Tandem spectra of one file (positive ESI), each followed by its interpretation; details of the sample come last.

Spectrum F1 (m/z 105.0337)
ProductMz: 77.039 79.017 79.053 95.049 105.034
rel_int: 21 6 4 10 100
label: [C6H5+ (CO lost)] [C5H3O+ (C2H2 lost)] - - [precursor]
Interpretation: Best ion formula, uncertain: C7H5O+. Estimated probability 0.54. Retention 3.1 min.

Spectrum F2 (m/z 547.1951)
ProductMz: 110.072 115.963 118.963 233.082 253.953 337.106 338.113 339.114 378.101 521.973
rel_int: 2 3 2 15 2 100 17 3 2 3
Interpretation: Tentative formulas, best first: C27H35N2O6S2+ (score 0.09, explains 76%). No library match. Retention 3.1 min.

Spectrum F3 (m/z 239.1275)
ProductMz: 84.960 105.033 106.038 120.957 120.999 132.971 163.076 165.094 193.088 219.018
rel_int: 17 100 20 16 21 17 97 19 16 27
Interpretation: Best ion formula, uncertain: C13H19O4+. A better scan would help confirm this. Retention 3.1 min.

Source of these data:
Acquired on: maXis
Study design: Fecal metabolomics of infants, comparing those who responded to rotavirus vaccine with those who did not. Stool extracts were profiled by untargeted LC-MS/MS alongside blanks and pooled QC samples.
Run type: blank
Title: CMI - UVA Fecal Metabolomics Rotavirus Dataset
Keywords: CMI, GNPS, Fecal, Metabolomics
